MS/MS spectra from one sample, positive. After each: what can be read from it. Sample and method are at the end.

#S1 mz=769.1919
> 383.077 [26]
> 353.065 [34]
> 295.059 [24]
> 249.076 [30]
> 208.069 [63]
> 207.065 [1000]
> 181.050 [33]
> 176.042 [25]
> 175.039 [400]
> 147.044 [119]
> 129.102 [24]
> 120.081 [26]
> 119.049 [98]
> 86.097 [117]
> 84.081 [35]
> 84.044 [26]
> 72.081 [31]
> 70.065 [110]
Small ions: 86.097 C5H12N+, 70.065 C4H8N+. No formula scored well. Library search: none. Observed at 2.9 min.

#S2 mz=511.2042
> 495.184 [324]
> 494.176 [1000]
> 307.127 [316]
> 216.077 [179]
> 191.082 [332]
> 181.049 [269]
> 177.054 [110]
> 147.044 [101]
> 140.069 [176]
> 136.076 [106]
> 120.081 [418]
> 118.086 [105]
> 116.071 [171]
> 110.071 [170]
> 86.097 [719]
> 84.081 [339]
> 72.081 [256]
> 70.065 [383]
Reads as metal adduct ion. Observed at 2.9 min.

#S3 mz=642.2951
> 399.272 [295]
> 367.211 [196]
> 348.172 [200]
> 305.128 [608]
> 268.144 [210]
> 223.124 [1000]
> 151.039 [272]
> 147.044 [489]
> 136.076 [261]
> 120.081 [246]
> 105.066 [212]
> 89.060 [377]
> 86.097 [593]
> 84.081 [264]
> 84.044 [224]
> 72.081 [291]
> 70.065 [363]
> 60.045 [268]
C35H40N5O7+; most likely C35H39N5O7 as [M+H]+. No structure assigned. Observed at 3.0 min.
Peak formulas, by exact mass: 367.211 = C20H31O6+ | 348.172 = C21H22N3O2+ | 305.128 = C19H17N2O2+ | 268.144 = C16H18N3O+ | 223.124 = C15H15N2+ | 151.039 = C8H7O3+ | 147.044 = C9H7O2+ | 136.076 = C8H10NO+ | 120.081 = C8H10N+ | 105.066 = C3H9N2O2+ | 86.097 = C5H12N+ | 84.081 = C5H10N+ | 84.044 = C4H6NO+ | 72.081 = C4H10N+ | 70.065 = C4H8N+ | 60.045 = C2H6NO+

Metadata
Sample origin: Mus musculus
Instrument: Q Exactive
Study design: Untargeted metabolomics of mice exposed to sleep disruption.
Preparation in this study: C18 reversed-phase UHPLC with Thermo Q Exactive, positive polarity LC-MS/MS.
Strain: C57BL/6N
Method: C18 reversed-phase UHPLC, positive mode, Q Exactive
Treatment: sleep disruption (group not specified)
Project: ONR MouseStudy
Tags: Sleep disruption
Accession: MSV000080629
